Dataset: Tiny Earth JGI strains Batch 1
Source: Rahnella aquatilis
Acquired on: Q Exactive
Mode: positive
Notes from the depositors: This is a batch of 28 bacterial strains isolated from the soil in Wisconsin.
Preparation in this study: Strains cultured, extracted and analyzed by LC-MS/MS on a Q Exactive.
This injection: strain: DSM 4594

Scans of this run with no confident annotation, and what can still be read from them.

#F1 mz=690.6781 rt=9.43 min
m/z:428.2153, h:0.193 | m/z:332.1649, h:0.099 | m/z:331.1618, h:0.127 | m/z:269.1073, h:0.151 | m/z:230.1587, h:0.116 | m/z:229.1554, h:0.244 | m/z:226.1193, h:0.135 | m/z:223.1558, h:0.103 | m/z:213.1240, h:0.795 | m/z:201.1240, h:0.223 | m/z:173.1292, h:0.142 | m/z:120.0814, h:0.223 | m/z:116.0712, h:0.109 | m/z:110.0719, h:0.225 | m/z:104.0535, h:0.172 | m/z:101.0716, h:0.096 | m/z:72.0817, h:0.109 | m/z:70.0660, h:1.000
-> Fragments with one fitting formula: 173.1292 C8H17N2O2+, 120.0814 C8H10N+, 116.0712 C5H10NO2+, 110.0719 C5H8N3+, 101.0716 C4H9N2O+. Possible markers: 120.0814 (phenylalanine immonium), 110.0719 (histidine immonium).

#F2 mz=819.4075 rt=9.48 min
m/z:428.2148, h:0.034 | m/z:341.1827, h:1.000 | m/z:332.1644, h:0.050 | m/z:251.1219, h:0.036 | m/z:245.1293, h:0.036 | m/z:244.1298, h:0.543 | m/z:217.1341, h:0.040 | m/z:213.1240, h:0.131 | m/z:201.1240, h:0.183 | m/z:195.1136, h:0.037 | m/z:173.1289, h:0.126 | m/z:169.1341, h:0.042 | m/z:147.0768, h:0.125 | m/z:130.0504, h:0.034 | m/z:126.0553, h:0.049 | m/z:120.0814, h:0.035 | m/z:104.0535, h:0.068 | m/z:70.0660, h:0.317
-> Tentative composition C38H59N8O10S+.
Annotated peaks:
m/z 70.0660 C4H8N+
m/z 104.0535 C4H10NS+
m/z 126.0553 C6H8NO2+
m/z 147.0768 C5H11N2O3+
m/z 169.1341 C9H17N2O+
m/z 173.1289 C8H17N2O2+
m/z 201.1240 C9H17N2O3+
m/z 244.1298 C10H18N3O4+

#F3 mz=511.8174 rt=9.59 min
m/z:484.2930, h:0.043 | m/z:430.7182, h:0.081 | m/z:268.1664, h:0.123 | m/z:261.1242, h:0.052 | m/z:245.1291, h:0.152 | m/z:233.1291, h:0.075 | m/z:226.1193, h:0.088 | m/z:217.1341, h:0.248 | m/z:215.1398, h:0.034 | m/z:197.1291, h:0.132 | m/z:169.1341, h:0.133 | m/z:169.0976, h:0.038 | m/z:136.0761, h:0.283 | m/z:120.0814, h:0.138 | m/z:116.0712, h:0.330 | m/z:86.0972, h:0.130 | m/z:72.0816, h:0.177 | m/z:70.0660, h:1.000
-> Fragments with one fitting formula: 169.1341 C9H17N2O+, 136.0761 C8H10NO+, 120.0814 C8H10N+, 116.0712 C5H10NO2+, 86.0972 C5H12N+. Possible markers: 136.0761 (tyrosine immonium).

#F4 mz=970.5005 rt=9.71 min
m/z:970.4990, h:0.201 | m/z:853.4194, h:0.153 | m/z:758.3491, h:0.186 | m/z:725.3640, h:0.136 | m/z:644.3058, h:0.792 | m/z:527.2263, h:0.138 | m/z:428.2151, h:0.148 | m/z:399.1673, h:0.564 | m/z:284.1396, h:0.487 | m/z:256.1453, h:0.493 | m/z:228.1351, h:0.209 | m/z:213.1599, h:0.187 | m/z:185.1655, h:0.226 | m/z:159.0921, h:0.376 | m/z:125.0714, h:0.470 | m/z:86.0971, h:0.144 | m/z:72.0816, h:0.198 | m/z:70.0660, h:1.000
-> Ion C45H68N11O13+, likely [M+H]+ of C45H67N11O13; structure open. Likely class: Polypeptides.
Annotated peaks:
m/z 70.0660 C4H8N+
m/z 72.0816 C4H10N+
m/z 86.0971 C5H12N+
m/z 125.0714 C6H9N2O+
m/z 159.0921 C10H11N2+
m/z 185.1655 C10H21N2O+
m/z 213.1599 C11H21N2O2+
m/z 228.1351 C10H18N3O3+
m/z 256.1453 C15H18N3O+
m/z 284.1396 C16H18N3O2+
m/z 758.3491 C34H48N9O11+
m/z 970.4990 C45H68N11O13+ (precursor)

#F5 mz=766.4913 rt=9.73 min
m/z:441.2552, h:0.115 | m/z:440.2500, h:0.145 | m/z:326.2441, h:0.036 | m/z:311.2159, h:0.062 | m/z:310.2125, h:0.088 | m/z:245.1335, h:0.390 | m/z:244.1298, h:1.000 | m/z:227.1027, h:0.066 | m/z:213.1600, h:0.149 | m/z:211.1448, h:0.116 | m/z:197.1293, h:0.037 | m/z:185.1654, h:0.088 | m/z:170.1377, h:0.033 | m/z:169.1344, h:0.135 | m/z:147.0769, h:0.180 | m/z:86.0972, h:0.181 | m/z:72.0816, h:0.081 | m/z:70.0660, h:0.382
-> Fragments with one fitting formula: 169.1344 C9H17N2O+, 147.0769 C5H11N2O3+, 86.0972 C5H12N+. Possible markers: 86.0972 (leucine or isoleucine immonium).

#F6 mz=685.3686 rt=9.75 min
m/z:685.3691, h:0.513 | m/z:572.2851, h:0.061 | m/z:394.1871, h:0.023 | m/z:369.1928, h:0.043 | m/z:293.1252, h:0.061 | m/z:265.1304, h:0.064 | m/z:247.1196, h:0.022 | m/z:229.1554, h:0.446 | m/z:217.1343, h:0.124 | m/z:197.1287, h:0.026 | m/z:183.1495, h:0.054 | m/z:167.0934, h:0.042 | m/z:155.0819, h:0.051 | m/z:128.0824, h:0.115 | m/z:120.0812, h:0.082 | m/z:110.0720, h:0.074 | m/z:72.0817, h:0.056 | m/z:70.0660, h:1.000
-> Tentative composition C33H49N8O8+.
Annotated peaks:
m/z 70.0660 C4H8N+
m/z 72.0817 C4H10N+
m/z 110.0720 C5H8N3+
m/z 120.0812 C8H10N+
m/z 128.0824 C5H10N3O+
m/z 155.0819 C7H11N2O2+
m/z 167.0934 C7H11N4O+
m/z 183.1495 C10H19N2O+
m/z 217.1343 C13H17N2O+
m/z 229.1554 C11H21N2O3+
m/z 265.1304 C12H17N4O3+
m/z 572.2851 C27H38N7O7+ loss of C6H11NO
m/z 685.3691 C33H49N8O8+ (precursor)

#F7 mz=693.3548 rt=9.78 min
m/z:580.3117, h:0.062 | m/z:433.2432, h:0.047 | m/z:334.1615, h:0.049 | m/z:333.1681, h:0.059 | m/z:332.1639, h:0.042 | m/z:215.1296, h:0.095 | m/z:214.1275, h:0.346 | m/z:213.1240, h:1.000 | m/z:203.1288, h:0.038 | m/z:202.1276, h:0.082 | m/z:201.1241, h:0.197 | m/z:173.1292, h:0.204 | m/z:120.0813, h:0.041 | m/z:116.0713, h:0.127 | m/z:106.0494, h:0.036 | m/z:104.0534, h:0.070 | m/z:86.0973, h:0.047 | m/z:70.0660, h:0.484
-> Fragments with one fitting formula: 173.1292 C8H17N2O2+, 116.0713 C5H10NO2+.

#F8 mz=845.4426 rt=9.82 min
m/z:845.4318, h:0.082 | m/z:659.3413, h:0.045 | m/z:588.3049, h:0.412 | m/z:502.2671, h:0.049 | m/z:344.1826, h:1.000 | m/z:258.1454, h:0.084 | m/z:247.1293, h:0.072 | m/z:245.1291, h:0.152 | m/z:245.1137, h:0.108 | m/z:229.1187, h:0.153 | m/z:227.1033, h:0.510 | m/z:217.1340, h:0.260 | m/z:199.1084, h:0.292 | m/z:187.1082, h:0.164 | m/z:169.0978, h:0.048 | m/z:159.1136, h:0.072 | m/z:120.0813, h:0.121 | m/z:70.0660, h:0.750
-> Ion C40H61N8O12+, likely [M+H]+ of C40H60N8O12; structure open.
Annotated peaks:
m/z 70.0660 C4H8N+
m/z 120.0813 C8H10N+
m/z 159.1136 C7H15N2O2+
m/z 169.0978 C8H13N2O2+
m/z 187.1082 C8H15N2O3+
m/z 199.1084 C9H15N2O3+
m/z 217.1340 C13H17N2O+
m/z 227.1033 C10H15N2O4+
m/z 229.1187 C10H17N2O4+
m/z 245.1137 C10H17N2O5+
m/z 245.1291 C14H17N2O2+
m/z 247.1293 C10H19N2O5+
m/z 258.1454 C11H20N3O4+
m/z 344.1826 C15H26N3O6+
m/z 659.3413 C32H47N6O9+ loss of C8H14N2O3

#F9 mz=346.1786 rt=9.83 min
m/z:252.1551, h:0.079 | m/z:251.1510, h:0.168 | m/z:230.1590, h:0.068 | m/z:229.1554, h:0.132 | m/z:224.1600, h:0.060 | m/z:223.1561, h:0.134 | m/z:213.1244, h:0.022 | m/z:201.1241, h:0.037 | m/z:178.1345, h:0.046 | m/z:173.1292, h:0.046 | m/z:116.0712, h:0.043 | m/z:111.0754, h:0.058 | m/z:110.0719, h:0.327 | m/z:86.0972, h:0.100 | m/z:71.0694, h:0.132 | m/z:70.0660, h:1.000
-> Fragments with one fitting formula: 110.0719 C5H8N3+, 86.0972 C5H12N+. Possible markers: 110.0719 (histidine immonium).

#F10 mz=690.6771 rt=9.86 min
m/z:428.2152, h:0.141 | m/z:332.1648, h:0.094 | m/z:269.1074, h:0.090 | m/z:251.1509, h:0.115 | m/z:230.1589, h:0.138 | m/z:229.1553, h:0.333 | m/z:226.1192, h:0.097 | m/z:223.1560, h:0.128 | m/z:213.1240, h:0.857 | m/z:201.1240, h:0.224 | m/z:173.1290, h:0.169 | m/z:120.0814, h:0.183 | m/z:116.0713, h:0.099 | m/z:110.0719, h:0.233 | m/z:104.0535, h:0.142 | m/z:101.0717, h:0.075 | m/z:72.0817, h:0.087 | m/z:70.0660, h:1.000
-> Fragments with one fitting formula: 173.1290 C8H17N2O2+, 120.0814 C8H10N+, 116.0713 C5H10NO2+, 110.0719 C5H8N3+, 101.0717 C4H9N2O+. Possible markers: 120.0814 (phenylalanine immonium), 110.0719 (histidine immonium).

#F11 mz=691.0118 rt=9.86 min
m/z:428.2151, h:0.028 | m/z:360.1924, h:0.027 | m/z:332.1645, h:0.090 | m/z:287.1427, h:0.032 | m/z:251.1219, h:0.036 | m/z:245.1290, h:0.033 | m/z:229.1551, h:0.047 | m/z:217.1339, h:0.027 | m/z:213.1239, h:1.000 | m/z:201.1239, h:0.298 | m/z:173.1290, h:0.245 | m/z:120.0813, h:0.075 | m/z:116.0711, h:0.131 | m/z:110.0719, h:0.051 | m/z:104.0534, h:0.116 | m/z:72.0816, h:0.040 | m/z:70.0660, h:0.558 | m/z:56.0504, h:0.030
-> Fragments with one fitting formula: 173.1290 C8H17N2O2+, 120.0813 C8H10N+, 116.0711 C5H10NO2+, 110.0719 C5H8N3+.

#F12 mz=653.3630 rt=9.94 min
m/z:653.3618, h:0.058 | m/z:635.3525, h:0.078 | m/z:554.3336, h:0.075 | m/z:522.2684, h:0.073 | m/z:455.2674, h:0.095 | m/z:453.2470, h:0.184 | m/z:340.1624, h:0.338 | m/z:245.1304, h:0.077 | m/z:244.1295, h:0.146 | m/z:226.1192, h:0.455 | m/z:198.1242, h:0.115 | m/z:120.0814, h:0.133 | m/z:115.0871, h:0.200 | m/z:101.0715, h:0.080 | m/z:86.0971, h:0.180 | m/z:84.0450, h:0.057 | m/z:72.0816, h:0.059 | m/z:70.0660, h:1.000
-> Ion C29H49N8O9+, likely [M+H]+ of C29H48N8O9; structure open.
Annotated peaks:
m/z 70.0660 C4H8N+
m/z 72.0816 C4H10N+
m/z 84.0450 C4H6NO+
m/z 86.0971 C5H12N+
m/z 101.0715 C4H9N2O+
m/z 115.0871 C5H11N2O+
m/z 120.0814 C8H10N+
m/z 198.1242 C9H16N3O2+
m/z 226.1192 C10H16N3O3+
m/z 244.1295 C10H18N3O4+
m/z 453.2470 C20H33N6O6+
m/z 455.2674 C25H35N4O4+ loss of C4H14N4O5
m/z 522.2684 C23H36N7O7+ loss of C6H13NO2
m/z 635.3525 C29H47N8O8+ loss of H2O
m/z 653.3618 C29H49N8O9+ (precursor)

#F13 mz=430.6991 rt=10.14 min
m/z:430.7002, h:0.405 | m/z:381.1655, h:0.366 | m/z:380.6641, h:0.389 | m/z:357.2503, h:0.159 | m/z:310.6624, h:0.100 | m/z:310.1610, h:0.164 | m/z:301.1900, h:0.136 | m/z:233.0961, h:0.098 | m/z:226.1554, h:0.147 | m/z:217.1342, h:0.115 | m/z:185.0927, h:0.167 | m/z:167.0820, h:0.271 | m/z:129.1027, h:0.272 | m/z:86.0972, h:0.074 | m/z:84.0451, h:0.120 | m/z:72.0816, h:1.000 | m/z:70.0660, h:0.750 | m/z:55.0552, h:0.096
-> Fragments with one fitting formula: 167.0820 C8H11N2O2+, 129.1027 C6H13N2O+, 86.0972 C5H12N+, 84.0451 C4H6NO+.

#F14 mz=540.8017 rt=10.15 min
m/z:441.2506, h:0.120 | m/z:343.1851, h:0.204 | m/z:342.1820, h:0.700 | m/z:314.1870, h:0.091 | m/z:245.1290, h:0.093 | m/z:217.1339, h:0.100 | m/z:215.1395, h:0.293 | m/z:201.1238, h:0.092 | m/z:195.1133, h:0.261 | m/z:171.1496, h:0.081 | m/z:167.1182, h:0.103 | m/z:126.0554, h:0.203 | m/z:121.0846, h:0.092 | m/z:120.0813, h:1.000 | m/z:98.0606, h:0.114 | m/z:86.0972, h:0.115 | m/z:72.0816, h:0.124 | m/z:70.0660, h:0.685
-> Fragments with one fitting formula: 171.1496 C9H19N2O+, 167.1182 C9H15N2O+, 126.0554 C6H8NO2+, 120.0813 C8H10N+, 98.0606 C5H8NO+, 86.0972 C5H12N+. Possible markers: 120.0813 (phenylalanine immonium).

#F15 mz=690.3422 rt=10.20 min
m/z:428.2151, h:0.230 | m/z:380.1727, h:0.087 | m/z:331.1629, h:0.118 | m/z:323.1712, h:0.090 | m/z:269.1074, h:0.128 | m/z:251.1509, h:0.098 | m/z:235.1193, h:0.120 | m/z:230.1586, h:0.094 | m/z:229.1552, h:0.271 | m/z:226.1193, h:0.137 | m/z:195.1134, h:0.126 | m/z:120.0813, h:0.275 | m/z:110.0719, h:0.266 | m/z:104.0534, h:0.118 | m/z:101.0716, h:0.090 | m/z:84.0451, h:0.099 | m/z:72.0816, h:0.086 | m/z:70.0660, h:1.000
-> Fragments with one fitting formula: 120.0813 C8H10N+, 110.0719 C5H8N3+, 101.0716 C4H9N2O+, 84.0451 C4H6NO+. Possible markers: 120.0813 (phenylalanine immonium), 110.0719 (histidine immonium).

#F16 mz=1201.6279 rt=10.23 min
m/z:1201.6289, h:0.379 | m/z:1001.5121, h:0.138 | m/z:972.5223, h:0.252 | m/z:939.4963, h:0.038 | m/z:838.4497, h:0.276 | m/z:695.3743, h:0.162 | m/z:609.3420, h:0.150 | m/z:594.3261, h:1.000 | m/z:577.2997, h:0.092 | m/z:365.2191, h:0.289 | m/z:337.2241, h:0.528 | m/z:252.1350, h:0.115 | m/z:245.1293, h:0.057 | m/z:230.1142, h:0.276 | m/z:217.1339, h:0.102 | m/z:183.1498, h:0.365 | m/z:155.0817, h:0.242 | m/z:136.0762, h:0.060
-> Fragments with one fitting formula: 155.0817 C7H11N2O2+, 136.0762 C8H10NO+.

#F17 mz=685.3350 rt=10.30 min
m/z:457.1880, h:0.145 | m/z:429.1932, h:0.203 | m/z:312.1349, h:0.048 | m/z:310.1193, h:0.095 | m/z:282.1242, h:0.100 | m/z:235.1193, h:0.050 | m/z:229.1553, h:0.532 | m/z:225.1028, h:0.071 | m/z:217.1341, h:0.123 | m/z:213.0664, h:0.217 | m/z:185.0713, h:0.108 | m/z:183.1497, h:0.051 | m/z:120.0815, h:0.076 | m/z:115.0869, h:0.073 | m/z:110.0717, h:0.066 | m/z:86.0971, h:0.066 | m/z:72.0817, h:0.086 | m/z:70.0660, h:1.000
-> Fragments with one fitting formula: 120.0815 C8H10N+, 115.0869 C5H11N2O+, 110.0717 C5H8N3+, 86.0971 C5H12N+.

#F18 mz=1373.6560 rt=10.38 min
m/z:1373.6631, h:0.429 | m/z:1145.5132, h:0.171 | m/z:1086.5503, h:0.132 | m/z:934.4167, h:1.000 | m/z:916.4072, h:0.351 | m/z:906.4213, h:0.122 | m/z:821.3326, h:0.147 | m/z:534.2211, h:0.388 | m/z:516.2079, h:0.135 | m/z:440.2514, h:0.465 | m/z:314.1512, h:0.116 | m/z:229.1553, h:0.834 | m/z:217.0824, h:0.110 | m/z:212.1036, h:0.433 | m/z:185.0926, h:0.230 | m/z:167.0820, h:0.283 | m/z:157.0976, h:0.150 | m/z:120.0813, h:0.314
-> Fragments with one fitting formula: 167.0820 C8H11N2O2+, 157.0976 C7H13N2O2+, 120.0813 C8H10N+. Possible markers: 120.0813 (phenylalanine immonium).

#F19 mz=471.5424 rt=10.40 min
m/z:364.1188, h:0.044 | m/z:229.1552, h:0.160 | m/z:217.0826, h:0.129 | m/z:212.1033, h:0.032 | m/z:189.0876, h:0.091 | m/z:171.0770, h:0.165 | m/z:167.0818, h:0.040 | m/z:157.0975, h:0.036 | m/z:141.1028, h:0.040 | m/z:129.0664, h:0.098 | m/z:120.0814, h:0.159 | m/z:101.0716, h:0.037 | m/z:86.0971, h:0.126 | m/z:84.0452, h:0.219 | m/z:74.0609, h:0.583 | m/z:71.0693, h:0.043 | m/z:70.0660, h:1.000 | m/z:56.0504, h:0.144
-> Fragments with one fitting formula: 171.0770 C7H11N2O3+, 129.0664 C5H9N2O2+, 120.0814 C8H10N+, 86.0971 C5H12N+, 84.0452 C4H6NO+. Possible markers: 120.0814 (phenylalanine immonium), 84.0452 (glutamate or glutamine fragment).

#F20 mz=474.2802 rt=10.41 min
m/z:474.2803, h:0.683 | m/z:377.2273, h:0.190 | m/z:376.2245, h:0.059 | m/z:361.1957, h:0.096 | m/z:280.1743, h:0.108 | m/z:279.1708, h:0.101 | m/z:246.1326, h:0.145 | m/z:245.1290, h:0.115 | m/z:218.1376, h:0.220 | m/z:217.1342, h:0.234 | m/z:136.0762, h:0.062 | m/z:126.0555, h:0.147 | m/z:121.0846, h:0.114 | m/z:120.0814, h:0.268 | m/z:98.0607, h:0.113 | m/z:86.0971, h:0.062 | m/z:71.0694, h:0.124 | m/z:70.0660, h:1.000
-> Tentative composition C25H37N4O5+. The selected precursor is its M+1 isotope peak.

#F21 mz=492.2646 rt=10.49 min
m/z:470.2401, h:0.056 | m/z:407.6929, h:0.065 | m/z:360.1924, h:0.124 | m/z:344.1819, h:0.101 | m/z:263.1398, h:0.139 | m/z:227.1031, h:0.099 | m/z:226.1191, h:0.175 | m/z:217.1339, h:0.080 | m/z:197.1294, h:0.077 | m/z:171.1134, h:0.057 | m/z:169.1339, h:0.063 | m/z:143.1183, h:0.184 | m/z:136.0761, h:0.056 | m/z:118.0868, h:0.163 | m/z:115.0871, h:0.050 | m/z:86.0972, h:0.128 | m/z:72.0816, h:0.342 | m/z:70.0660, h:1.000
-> Fragments with one fitting formula: 171.1134 C8H15N2O2+, 169.1339 C9H17N2O+, 143.1183 C7H15N2O+, 136.0761 C8H10NO+, 118.0868 C5H12NO2+, 86.0972 C5H12N+.

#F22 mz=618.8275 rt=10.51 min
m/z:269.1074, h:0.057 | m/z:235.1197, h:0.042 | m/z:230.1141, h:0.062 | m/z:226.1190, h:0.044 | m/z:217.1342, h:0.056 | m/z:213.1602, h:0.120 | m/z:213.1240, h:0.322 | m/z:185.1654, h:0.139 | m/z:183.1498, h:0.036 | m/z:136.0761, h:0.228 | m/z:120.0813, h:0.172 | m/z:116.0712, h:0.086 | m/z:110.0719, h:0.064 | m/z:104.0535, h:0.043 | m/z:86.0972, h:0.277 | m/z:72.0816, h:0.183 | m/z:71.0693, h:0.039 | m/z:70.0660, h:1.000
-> Fragments with one fitting formula: 136.0761 C8H10NO+, 120.0813 C8H10N+, 116.0712 C5H10NO2+, 110.0719 C5H8N3+, 86.0972 C5H12N+. Possible markers: 136.0761 (tyrosine immonium), 120.0813 (phenylalanine immonium), 86.0972 (leucine or isoleucine immonium).

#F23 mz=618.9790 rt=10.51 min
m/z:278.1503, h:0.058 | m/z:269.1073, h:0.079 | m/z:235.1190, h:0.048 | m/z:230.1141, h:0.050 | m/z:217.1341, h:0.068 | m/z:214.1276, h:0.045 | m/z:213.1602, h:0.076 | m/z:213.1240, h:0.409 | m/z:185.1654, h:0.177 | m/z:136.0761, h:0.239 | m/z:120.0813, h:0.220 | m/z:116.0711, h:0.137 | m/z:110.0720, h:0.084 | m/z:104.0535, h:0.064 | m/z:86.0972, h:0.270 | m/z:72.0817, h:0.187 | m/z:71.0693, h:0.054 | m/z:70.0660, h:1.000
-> Fragments with one fitting formula: 136.0761 C8H10NO+, 120.0813 C8H10N+, 116.0711 C5H10NO2+, 110.0720 C5H8N3+, 86.0972 C5H12N+. Possible markers: 136.0761 (tyrosine immonium), 120.0813 (phenylalanine immonium), 86.0972 (leucine or isoleucine immonium).

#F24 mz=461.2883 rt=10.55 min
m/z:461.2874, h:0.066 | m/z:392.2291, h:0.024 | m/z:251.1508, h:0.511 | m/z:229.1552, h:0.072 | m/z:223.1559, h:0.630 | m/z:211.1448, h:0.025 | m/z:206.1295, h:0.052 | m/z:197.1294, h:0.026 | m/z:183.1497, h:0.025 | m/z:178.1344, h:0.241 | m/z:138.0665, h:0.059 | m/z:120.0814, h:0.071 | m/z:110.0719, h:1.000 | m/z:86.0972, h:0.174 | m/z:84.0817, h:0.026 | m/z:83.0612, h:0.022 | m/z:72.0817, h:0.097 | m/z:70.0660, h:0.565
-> Fragments with one fitting formula: 138.0665 C6H8N3O+, 120.0814 C8H10N+, 110.0719 C5H8N3+, 86.0972 C5H12N+. Possible markers: 110.0719 (histidine immonium), 86.0972 (leucine or isoleucine immonium).

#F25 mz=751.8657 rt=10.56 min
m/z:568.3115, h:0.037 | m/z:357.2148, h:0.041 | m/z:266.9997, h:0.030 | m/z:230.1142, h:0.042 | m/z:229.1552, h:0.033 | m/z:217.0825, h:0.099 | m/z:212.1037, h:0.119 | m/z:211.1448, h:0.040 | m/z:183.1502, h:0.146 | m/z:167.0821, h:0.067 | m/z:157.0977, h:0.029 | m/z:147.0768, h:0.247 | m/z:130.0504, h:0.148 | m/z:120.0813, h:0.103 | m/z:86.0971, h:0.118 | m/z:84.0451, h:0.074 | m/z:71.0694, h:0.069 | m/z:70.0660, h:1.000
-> Fragments with one fitting formula: 167.0821 C8H11N2O2+, 147.0768 C5H11N2O3+, 130.0504 C5H8NO3+, 120.0813 C8H10N+, 86.0971 C5H12N+, 84.0451 C4H6NO+.
